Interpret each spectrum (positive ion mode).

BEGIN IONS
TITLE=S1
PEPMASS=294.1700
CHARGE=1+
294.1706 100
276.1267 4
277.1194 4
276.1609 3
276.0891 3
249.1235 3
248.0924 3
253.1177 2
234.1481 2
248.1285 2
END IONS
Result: Best ion formula, uncertain: C16H24NO4+. RT = 2.7 min

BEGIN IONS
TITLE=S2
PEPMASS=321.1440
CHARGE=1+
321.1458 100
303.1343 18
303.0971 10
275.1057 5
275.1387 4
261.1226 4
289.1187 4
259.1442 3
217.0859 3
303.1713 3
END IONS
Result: Ion formula C16H21N2O5+; adduct and structure open. A better scan would help confirm this. RT = 2.7 min.
Fragment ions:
- m/z 217.0859 C13H13O3+
- m/z 259.1442 C15H19N2O2+ (CH2O3 lost)
- m/z 261.1226 C14H17N2O3+ (C2H4O2 lost)
- m/z 275.1387 C15H19N2O3+ (CH2O2 lost)
- m/z 289.1187 C15H17N2O4+ (CH4O lost)
- m/z 303.1343 C16H19N2O4+ (H2O lost)
- m/z 321.1458 C16H21N2O5+ (precursor)

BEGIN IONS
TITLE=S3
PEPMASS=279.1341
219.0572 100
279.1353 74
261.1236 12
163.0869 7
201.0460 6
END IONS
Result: Ion formula C14H19N2O4+; adduct and structure open. A better scan would help confirm this. RT = 2.7 min

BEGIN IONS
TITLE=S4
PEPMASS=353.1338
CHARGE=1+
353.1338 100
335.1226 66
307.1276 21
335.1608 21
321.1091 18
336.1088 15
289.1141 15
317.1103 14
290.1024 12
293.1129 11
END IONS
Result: Best ion formula, uncertain: C16H21N2O7+. RT = 2.7 min

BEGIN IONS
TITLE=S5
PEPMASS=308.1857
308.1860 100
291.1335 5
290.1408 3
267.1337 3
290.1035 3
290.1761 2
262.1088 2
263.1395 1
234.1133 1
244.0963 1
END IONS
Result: Best ion formula, uncertain: C17H26NO4+. A better scan would help confirm this. RT = 2.8 min

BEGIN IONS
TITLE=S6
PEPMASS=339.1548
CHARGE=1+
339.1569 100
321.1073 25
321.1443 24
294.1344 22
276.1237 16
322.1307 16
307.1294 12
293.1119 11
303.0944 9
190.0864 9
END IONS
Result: Ion formula C16H23N2O6+; adduct and structure open. RT = 2.8 min.
Fragment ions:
- m/z 190.0864 C11H12NO2+
- m/z 276.1237 C15H18NO4+ (CH5NO2 lost)
- m/z 294.1344 C15H20NO5+ (CH3NO lost)
- m/z 307.1294 C15H19N2O5+ (CH4O lost)
- m/z 321.1443 C16H21N2O5+ (H2O lost)
- m/z 339.1569 C16H23N2O6+ (precursor)

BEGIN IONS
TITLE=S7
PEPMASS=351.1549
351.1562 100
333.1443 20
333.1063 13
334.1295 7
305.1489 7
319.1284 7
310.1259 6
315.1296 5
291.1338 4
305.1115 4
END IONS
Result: Best ion formula, uncertain: C17H23N2O6+. RT = 2.8 min.
Fragment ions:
- m/z 291.1338 C15H19N2O4+ (C2H4O2 lost)
- m/z 305.1489 C16H21N2O4+ (CH2O2 lost)
- m/z 319.1284 C16H19N2O5+ (CH4O lost)
- m/z 333.1443 C17H21N2O5+ (H2O lost)
- m/z 334.1295 C17H20NO6+ (NH3 lost)
- m/z 351.1562 C17H23N2O6+ (precursor)

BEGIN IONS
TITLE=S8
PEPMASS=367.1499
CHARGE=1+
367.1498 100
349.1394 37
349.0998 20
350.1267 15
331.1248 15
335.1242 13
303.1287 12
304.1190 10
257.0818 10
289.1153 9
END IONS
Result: Ion formula C17H23N2O7+; adduct and structure open. A better scan would help confirm this. RT = 2.8 min.
Fragment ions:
- m/z 257.0818 C15H13O4+
- m/z 289.1153 C12H19NO7+•
- m/z 304.1190 C16H18NO5+ (CH5NO2 lost)
- m/z 335.1242 C16H19N2O6+ (CH4O lost)
- m/z 349.1394 C17H21N2O6+ (H2O lost)
- m/z 367.1498 C17H23N2O7+ (precursor)

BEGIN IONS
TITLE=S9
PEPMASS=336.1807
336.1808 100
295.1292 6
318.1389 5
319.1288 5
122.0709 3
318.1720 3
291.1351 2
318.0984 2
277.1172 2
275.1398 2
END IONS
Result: Best ion formula, uncertain: C18H26NO5+. RT = 2.8 min

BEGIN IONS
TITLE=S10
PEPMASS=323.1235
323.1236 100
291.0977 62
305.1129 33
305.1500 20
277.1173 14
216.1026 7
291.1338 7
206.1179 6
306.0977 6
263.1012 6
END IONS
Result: Best ion formula, uncertain: C15H19N2O6+. RT = 2.8 min.
Fragment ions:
- m/z 206.1179 C12H16NO2+
- m/z 216.1026 C13H14NO2+
- m/z 291.0977 C14H15N2O5+ (CH4O lost)
- m/z 305.1129 C15H17N2O5+ (H2O lost)
- m/z 306.0977 C15H16NO6+ (NH3 lost)
- m/z 323.1236 C15H19N2O6+ (precursor)

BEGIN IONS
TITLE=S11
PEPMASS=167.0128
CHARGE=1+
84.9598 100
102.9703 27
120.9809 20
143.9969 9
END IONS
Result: Reads as inorganic or metal-containing ion. RT = 2.8 min

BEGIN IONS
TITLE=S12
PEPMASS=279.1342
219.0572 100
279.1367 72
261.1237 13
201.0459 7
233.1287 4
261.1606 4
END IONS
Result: Best ion formula, uncertain: C14H19N2O4+. A better scan would help confirm this. RT = 2.8 min

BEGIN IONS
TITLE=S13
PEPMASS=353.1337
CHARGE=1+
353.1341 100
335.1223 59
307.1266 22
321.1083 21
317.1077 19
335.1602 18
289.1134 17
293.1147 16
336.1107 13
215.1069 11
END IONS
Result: Best ion formula, uncertain: C16H21N2O7+. A better scan would help confirm this. RT = 2.9 min

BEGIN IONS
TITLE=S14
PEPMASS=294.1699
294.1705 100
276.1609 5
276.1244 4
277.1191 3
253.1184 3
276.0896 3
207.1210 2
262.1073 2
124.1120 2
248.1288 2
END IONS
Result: Ion formula C16H24NO4+; adduct and structure open. RT = 2.9 min

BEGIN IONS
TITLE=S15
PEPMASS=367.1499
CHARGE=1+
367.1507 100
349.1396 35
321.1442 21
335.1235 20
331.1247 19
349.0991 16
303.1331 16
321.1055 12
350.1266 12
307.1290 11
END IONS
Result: Best ion formula, uncertain: C17H23N2O7+. A better scan would help confirm this. RT = 2.9 min.
Fragment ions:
- m/z 307.1290 C15H19N2O5+ (C2H4O2 lost)
- m/z 321.1442 C16H21N2O5+ (CH2O2 lost)
- m/z 335.1235 C16H19N2O6+ (CH4O lost)
- m/z 349.1396 C17H21N2O6+ (H2O lost)
- m/z 367.1507 C17H23N2O7+ (precursor)

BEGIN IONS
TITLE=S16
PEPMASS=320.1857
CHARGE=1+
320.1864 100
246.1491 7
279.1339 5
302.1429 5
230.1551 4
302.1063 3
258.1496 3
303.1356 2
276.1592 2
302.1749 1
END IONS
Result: Best ion formula, uncertain: C18H26NO4+. RT = 2.9 min

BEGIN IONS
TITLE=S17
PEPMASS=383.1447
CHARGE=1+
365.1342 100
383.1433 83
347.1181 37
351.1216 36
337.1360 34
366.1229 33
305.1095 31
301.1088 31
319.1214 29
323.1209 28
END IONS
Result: Best ion formula, uncertain: C17H23N2O8+. RT = 2.9 min.
Fragment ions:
- m/z 365.1342 C17H21N2O7+ (H2O lost)
- m/z 383.1433 C17H23N2O8+ (precursor)

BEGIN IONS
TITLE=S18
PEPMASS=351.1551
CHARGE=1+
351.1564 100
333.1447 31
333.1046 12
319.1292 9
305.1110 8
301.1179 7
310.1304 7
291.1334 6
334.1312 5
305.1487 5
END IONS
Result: Best ion formula, uncertain: C17H23N2O6+. RT = 3.0 min.
Fragment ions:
- m/z 291.1334 C15H19N2O4+ (C2H4O2 lost)
- m/z 301.1179 C16H17N2O4+ (CH6O2 lost)
- m/z 319.1292 C16H19N2O5+ (CH4O lost)
- m/z 333.1447 C17H21N2O5+ (H2O lost)
- m/z 351.1564 C17H23N2O6+ (precursor)

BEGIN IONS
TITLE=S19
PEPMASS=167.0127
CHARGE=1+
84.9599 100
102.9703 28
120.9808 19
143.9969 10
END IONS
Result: Reads as inorganic or metal-containing ion. RT = 3.0 min

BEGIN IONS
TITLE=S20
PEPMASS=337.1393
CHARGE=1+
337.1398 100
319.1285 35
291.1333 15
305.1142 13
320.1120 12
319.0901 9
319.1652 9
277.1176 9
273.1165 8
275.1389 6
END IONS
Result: Best ion formula, uncertain: C16H21N2O6+. RT = 3.0 min.
Fragment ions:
- m/z 275.1389 C15H19N2O3+ (CH2O3 lost)
- m/z 277.1176 C14H17N2O4+ (C2H4O2 lost)
- m/z 291.1333 C15H19N2O4+ (CH2O2 lost)
- m/z 305.1142 C15H17N2O5+ (CH4O lost)
- m/z 319.1285 C16H19N2O5+ (H2O lost)
- m/z 337.1398 C16H21N2O6+ (precursor)

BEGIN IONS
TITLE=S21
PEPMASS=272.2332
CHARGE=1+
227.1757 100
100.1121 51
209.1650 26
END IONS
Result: Ranked ion formulas (unconfirmed): C14H30N3O2+ (100% of fragment height). Top candidate: [M+H]+ of C14H29N3O2. If C14H30N3O2+: assigned ions: 227.1757 C12H23N2O2+, 209.1650 C12H21N2O+, 100.1121 C6H14N+. Neutral losses: C2H7N to 227.1757. RT = 3.0 min

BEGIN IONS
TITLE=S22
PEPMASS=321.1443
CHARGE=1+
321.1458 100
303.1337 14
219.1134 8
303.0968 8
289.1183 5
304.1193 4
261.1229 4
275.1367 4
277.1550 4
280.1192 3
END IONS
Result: Best ion formula, uncertain: C16H21N2O5+. RT = 3.0 min.
Fragment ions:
- m/z 219.1134 C12H15N2O2+
- m/z 261.1229 C14H17N2O3+ (C2H4O2 lost)
- m/z 277.1550 C15H21N2O3+ (CO2 lost)
- m/z 289.1183 C15H17N2O4+ (CH4O lost)
- m/z 303.1337 C16H19N2O4+ (H2O lost)
- m/z 321.1458 C16H21N2O5+ (precursor)
Ranked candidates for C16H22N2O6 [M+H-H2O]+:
- Pyriferine b, C=C1CCC(OC)C(=O)C1=C(O)C1(C)NC(=O)CCC(N)C(=O)O1, p=12%
- other, p=88%

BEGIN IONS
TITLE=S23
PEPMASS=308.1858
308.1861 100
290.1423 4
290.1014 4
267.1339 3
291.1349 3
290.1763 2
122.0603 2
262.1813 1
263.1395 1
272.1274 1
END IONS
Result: Ion formula C17H26NO4+; adduct and structure open. A better scan would help confirm this. RT = 3.0 min

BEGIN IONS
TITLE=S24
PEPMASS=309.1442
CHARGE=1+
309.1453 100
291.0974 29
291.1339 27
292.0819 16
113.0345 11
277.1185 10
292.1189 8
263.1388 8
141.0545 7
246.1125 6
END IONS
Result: Best ion formula, uncertain: C15H21N2O5+. RT = 3.0 min.
Fragment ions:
- m/z 113.0345 C4H5N2O2+
- m/z 141.0545 C7H9O3+
- m/z 246.1125 C14H16NO3+ (CH5NO2 lost)
- m/z 263.1388 C14H19N2O3+ (CH2O2 lost)
- m/z 277.1185 C14H17N2O4+ (CH4O lost)
- m/z 291.1339 C15H19N2O4+ (H2O lost)
- m/z 292.1189 C15H18NO5+ (NH3 lost)
- m/z 309.1453 C15H21N2O5+ (precursor)

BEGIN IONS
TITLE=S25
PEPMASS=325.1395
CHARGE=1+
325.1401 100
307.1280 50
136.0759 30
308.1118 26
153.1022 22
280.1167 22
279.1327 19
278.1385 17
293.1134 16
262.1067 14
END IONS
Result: Ion formula C15H21N2O6+; adduct and structure open. RT = 3.1 min.
Fragment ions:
- m/z 136.0759 C8H10NO+
- m/z 153.1022 C8H13N2O+
- m/z 262.1067 C14H16NO4+ (CH5NO2 lost)
- m/z 293.1134 C14H17N2O5+ (CH4O lost)
- m/z 325.1401 C15H21N2O6+ (precursor)

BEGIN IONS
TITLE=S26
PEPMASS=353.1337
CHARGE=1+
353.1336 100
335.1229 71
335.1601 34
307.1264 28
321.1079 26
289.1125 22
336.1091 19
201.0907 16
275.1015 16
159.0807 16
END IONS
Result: Best ion formula, uncertain: C16H21N2O7+. RT = 3.1 min.
Fragment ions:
- m/z 159.0807 C11H11O+
- m/z 201.0907 C13H13O2+
- m/z 321.1079 C15H17N2O6+ (CH4O lost)
- m/z 336.1091 C16H18NO7+ (NH3 lost)
- m/z 353.1336 C16H21N2O7+ (precursor)

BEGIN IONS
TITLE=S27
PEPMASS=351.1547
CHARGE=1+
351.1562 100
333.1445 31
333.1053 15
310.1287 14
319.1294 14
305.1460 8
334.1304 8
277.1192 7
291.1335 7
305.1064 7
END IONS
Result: Best ion formula, uncertain: C17H23N2O6+. RT = 3.1 min.
Fragment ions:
- m/z 277.1192 C14H17N2O4+ (C3H6O2 lost)
- m/z 291.1335 C15H19N2O4+ (C2H4O2 lost)
- m/z 310.1287 C15H20NO6+ (C2H3N lost)
- m/z 319.1294 C16H19N2O5+ (CH4O lost)
- m/z 333.1445 C17H21N2O5+ (H2O lost)
- m/z 351.1562 C17H23N2O6+ (precursor)

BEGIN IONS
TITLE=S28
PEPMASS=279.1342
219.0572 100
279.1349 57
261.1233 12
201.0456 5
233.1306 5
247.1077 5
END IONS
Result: Ion formula C14H19N2O4+; adduct and structure open. A better scan would help confirm this. RT = 3.1 min

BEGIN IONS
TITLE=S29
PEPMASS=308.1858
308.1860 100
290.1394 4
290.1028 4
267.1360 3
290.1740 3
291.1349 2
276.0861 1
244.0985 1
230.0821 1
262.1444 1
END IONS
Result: C17H26NO4+; most likely C17H25NO4 as [M+H]+. No structure assigned. RT = 3.1 min

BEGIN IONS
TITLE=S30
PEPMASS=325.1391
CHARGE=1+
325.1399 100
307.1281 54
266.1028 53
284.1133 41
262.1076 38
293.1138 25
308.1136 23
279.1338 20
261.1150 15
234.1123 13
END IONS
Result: Best ion formula, uncertain: C15H21N2O6+. RT = 3.2 min.
Fragment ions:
- m/z 234.1123 C13H16NO3+ (C2H5NO3 lost)
- m/z 262.1076 C14H16NO4+ (CH5NO2 lost)
- m/z 266.1028 C13H16NO5+ (C2H5NO lost)
- m/z 279.1338 C14H19N2O4+ (CH2O2 lost)
- m/z 284.1133 C13H18NO6+ (C2H3N lost)
- m/z 293.1138 C14H17N2O5+ (CH4O lost)
- m/z 308.1136 C15H18NO6+ (NH3 lost)
- m/z 325.1399 C15H21N2O6+ (precursor)

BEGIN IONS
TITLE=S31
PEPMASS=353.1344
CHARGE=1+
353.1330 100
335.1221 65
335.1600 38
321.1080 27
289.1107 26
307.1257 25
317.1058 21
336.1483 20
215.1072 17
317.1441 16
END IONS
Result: Best ion formula, uncertain: C16H21N2O7+. A better scan would help confirm this. RT = 3.2 min.
Fragment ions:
- m/z 215.1072 C14H15O2+
- m/z 321.1080 C15H17N2O6+ (CH4O lost)
- m/z 353.1330 C16H21N2O7+ (precursor)

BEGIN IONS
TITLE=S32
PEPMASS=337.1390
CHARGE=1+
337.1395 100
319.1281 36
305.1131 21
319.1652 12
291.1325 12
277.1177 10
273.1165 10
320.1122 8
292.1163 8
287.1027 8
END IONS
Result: Best ion formula, uncertain: C16H21N2O6+. RT = 3.2 min.
Fragment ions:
- m/z 277.1177 C14H17N2O4+ (C2H4O2 lost)
- m/z 287.1027 C15H15N2O4+ (CH6O2 lost)
- m/z 305.1131 C15H17N2O5+ (CH4O lost)
- m/z 320.1122 C16H18NO6+ (NH3 lost)
- m/z 337.1395 C16H21N2O6+ (precursor)

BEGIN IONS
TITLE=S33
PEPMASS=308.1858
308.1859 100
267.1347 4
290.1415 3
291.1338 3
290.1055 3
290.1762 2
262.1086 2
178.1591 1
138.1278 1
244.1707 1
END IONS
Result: Ion formula C17H26NO4+; adduct and structure open. A better scan would help confirm this. RT = 3.2 min

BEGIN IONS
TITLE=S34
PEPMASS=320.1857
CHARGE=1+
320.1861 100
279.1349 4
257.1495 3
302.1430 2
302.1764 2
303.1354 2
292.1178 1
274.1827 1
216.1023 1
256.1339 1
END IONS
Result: Best ion formula, uncertain: C18H26NO4+. RT = 3.2 min

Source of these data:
Source given for the study: environmental samples
Mass spectrometer: Q Exactive
Study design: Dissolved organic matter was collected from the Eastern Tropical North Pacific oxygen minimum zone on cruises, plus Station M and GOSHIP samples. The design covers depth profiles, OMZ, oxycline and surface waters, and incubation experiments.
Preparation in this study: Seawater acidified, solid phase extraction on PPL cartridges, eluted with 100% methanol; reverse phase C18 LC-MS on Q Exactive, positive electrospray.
Extract: solid phase extraction (PPL), methanol
Method: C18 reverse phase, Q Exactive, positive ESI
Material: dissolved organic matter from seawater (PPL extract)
Data set: Lab ETNP 2017 and 2018
